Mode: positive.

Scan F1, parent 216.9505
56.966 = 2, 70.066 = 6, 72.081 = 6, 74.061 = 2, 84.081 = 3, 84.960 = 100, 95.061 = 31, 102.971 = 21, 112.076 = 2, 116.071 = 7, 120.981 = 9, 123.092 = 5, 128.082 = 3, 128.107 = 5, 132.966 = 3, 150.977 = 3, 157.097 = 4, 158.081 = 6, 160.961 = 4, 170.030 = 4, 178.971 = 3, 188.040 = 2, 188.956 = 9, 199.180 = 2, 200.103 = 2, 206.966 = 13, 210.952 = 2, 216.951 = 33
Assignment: Likely inorganic or metal-containing ion. A better scan would help confirm this. Estimated probability 0.78. tR 0.3 min.

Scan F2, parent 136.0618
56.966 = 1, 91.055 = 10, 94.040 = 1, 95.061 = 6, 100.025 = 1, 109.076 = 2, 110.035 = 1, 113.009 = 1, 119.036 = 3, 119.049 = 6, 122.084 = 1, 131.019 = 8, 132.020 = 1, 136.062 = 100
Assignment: Ion formula C5H6N5+; adduct and structure open. tR 0.3 min.

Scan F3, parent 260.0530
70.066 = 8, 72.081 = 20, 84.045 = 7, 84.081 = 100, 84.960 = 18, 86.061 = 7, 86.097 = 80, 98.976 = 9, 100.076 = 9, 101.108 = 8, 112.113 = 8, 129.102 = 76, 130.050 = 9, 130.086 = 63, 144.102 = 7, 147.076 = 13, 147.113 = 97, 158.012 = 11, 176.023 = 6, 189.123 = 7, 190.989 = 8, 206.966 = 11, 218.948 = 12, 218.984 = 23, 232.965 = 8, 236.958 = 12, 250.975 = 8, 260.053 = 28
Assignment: Best ion formula, uncertain: C8H15KNO6+. This ion alone may not settle the call. tR 0.3 min.

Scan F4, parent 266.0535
70.066 = 7 C4H8N+, 72.081 = 7 C4H10N+, 81.045 = 8 C4H5N2+, 84.081 = 14 C5H10N+, 84.960 = 17, 98.976 = 68, 116.986 = 48, 122.072 = 100 C6H8N3+, 123.075 = 7, 134.032 = 13, 134.996 = 20 C4H4KN2O+, 139.050 = 8 C6H7N2O2+, 144.048 = 28, 144.981 = 32, 150.007 = 40 C4H5KN3O+, 158.997 = 62 C6H4KN2O+, 160.000 = 7, 162.992 = 47 C5H4KN2O2+, 177.007 = 58 C6H6KN2O2+, 178.010 = 10, 205.002 = 13 C7H6KN2O3+, 208.061 = 9, 218.984 = 15, 219.985 = 18, 220.982 = 7, 238.038 = 7, 256.049 = 7, 266.053 = 52 C9H13KN3O4+ precursor
Assignment: Likely formula C9H13N3O4 ([M+K]+, ion C9H13KN3O4+). Estimated probability 0.83. tR 0.3 min.
Candidates for C9H13N3O4 [M+K]+, with the chance of each: 0.28 Deoxycytidine, N=c1ccn(C2CC(O)C(CO)O2)c(O)n1; 0.72 something else

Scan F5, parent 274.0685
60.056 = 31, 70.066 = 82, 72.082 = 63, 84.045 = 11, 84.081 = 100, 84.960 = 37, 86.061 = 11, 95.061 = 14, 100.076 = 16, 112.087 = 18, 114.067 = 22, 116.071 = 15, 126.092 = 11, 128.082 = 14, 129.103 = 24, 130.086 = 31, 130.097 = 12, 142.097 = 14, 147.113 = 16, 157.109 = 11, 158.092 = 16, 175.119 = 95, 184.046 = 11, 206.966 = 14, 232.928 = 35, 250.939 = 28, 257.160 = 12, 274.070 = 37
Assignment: By mass alone: 158.092 C6H12N3O2+, 157.109 C6H13N4O+, 142.097 C6H12N3O+, 130.086 C6H12NO2+, 129.103 C6H13N2O+, 128.082 C5H10N3O+, 116.071 C5H10NO2+, 114.067 C4H8N3O+, 112.087 C5H10N3+, 100.076 C5H10NO+, 95.061 C5H7N2+, 86.061 C4H8NO+, 84.081 C5H10N+. Often a marker: 84.081 (lysine or pipecolate immonium); isomers are possible. tR 0.3 min.

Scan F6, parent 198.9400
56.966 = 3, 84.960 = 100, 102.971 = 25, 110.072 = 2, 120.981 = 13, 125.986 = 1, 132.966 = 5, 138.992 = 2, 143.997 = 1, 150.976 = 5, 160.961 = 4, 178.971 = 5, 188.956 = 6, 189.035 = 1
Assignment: Likely inorganic or metal-containing ion. Estimated probability 0.80. tR 0.3 min.

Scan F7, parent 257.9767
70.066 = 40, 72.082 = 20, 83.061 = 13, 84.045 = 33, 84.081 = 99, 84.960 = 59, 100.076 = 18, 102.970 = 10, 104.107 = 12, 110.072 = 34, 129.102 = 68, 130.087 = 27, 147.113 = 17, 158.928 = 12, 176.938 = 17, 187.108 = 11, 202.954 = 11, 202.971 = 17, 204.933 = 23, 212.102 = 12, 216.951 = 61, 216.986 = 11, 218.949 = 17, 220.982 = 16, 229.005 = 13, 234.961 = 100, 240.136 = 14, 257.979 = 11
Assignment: Likely inorganic or metal-containing ion. A better scan would help confirm this. Estimated probability 0.78. tR 0.3 min.

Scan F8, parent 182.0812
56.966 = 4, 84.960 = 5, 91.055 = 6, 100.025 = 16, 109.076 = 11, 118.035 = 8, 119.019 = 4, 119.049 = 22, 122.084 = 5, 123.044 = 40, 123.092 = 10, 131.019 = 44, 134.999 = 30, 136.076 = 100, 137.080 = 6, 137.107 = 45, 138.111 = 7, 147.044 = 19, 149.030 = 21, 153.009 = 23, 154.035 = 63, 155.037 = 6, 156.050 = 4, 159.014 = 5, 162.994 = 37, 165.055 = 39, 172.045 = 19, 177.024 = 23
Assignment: Ion formula C9H12NO3+; adduct and structure open. A better scan would help confirm this. Some main peaks are unassigned, so the spectrum may be mixed. tR 0.3 min.

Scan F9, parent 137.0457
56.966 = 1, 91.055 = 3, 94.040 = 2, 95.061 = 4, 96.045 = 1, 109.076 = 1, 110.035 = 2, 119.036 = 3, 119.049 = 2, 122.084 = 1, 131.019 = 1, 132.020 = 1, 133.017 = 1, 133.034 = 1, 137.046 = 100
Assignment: Ion formula C5H5N4O+; adduct and structure open. tR 0.3 min.

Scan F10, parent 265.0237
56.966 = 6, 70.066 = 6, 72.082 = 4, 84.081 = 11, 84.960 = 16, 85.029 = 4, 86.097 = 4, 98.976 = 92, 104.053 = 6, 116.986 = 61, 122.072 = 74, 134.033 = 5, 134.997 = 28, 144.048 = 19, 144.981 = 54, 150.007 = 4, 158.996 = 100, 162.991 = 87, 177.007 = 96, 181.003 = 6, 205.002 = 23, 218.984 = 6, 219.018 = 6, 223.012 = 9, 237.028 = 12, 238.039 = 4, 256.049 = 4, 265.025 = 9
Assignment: Reads as calcium adduct ion (CaC7H13O8+). Estimated probability 0.92. tR 0.3 min.

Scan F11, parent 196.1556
56.966 = 2, 70.066 = 2, 72.081 = 1, 84.045 = 2, 84.081 = 3, 84.960 = 9, 86.097 = 2, 96.045 = 2, 101.060 = 2, 102.971 = 2, 109.076 = 3, 123.093 = 2, 131.019 = 2, 137.107 = 100 C8H13N2+, 138.111 = 4, 151.123 = 2, 152.126 = 2, 153.102 = 2, 154.034 = 2, 154.134 = 6 C8H16N3+, 162.103 = 2, 173.029 = 2, 179.129 = 28 C9H15N4+, 180.132 = 2, 187.003 = 7, 189.010 = 2, 191.034 = 2, 196.156 = 28 C9H18N5+ precursor
Assignment: Likely formula C9H17N5 ([M+H]+, ion C9H18N5+). Estimated probability 0.87. tR 0.3 min.

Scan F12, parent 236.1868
56.966 = 14, 60.045 = 14, 70.066 = 54 C4H8N+, 72.082 = 23 C4H10N+, 84.045 = 9, 84.081 = 38 C5H10N+, 84.960 = 53, 86.097 = 9 C5H12N+, 97.077 = 11 C5H9N2+, 98.976 = 10, 102.970 = 8, 112.087 = 24 C5H10N3+, 114.103 = 100 C5H12N3+, 126.055 = 32, 138.055 = 16, 138.103 = 18 C7H12N3+, 144.066 = 9, 148.100 = 8, 149.107 = 10 C9H13N2+, 150.058 = 15, 177.103 = 11, 177.139 = 99 C11H17N2+, 186.077 = 7, 219.160 = 16 C12H19N4+, 226.031 = 7, 227.009 = 65, 227.030 = 8, 236.187 = 52 C12H22N5+ precursor
Assignment: Best ion formula, uncertain: C12H22N5+. Estimated probability 0.87. tR 0.3 min.

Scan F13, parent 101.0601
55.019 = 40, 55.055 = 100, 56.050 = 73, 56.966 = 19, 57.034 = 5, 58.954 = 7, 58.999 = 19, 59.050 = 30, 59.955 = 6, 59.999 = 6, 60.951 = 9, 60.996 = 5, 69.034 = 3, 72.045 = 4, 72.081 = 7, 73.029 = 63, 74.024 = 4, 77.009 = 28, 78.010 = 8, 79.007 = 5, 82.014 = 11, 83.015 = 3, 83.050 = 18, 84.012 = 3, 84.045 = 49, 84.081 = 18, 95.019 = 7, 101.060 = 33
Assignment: Mass differences fit C2H4 to 73.029, C2H2O to 59.050, CH2O2 to 55.055, C2H6O to 55.019. By mass alone: 83.050 C5H7O+. tR 0.4 min.

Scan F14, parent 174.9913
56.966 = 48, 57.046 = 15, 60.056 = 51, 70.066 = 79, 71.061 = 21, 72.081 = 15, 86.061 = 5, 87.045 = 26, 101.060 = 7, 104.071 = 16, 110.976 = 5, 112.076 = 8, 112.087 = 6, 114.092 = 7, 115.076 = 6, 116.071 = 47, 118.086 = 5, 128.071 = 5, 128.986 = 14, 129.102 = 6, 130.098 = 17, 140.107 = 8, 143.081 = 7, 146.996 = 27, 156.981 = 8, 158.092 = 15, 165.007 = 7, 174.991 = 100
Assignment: Mass differences fit H2O to 156.981, CO to 146.996, CH2O2 to 128.986. tR 0.4 min.

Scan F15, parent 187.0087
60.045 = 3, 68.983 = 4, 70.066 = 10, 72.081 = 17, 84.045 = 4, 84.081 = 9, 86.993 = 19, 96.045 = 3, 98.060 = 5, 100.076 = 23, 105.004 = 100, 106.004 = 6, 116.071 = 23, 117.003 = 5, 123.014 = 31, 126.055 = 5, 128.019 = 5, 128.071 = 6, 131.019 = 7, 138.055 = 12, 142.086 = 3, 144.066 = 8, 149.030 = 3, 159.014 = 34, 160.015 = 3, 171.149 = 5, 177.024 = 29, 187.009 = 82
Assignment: Mass differences fit CO to 159.014. tR 0.4 min.

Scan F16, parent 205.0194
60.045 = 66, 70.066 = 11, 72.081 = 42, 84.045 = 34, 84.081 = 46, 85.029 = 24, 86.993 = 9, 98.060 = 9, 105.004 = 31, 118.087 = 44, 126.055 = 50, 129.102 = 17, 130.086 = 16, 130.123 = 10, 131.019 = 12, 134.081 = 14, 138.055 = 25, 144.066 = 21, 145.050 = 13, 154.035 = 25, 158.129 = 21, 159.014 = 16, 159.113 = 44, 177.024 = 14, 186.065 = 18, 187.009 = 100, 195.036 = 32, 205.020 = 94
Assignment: Mass differences fit H2O to 187.009, CO to 177.024, CH2O2 to 159.014, C2H2O3 to 131.019. tR 0.4 min.

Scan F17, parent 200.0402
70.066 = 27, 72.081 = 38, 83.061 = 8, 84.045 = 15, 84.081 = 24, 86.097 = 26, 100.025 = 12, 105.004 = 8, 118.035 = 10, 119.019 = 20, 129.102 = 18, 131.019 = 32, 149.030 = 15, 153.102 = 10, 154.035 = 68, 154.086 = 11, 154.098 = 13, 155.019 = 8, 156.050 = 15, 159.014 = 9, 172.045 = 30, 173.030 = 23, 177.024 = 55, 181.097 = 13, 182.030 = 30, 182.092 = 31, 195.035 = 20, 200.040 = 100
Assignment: Mass differences fit H2O to 182.030, HCN to 173.030, CO to 172.045, CH2O2 to 154.035. By mass alone: 84.045 C4H6NO+. Often a marker: 84.045 (glutamate or glutamine fragment); isomers are possible. tR 0.4 min.

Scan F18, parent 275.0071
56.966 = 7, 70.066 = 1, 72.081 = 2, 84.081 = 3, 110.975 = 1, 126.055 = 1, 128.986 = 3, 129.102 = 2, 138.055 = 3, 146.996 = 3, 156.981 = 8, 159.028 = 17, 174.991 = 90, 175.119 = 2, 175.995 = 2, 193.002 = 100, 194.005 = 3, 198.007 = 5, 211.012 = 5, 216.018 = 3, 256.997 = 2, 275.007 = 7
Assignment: Likely metal adduct ion. A better scan would help confirm this. Estimated probability 0.87. tR 0.4 min.

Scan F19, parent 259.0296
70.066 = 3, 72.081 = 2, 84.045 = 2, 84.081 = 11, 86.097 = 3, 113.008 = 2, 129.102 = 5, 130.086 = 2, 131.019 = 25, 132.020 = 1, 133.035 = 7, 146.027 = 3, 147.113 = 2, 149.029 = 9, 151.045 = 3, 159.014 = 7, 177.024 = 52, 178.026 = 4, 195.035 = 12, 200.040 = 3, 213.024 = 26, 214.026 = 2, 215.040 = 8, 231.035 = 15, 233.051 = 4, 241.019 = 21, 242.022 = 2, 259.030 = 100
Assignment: Mass differences fit H2O to 241.019, CO to 231.035, CO2 to 215.040, CH2O2 to 213.024. tR 0.4 min.

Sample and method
Species: Rattus norvegicus
MS platform: Q Exactive
Preparation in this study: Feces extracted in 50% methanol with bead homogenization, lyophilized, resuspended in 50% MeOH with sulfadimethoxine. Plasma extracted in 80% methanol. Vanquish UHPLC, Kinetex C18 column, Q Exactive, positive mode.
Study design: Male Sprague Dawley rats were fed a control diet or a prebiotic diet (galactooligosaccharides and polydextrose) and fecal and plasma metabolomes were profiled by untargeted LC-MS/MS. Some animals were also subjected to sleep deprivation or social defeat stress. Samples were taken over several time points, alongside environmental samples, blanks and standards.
Sleep: ad libitum
Method: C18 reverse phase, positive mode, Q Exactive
Latitude and longitude as deposited: 42.06 N, 87.67 W
Time: time point 4
Extract: methanol-water methanol-water (1:1)
Strain: Sprague Dawley
Material: feces
Treatment: control diet
Dataset: ONR Primary - Stool and Plasma
Keywords: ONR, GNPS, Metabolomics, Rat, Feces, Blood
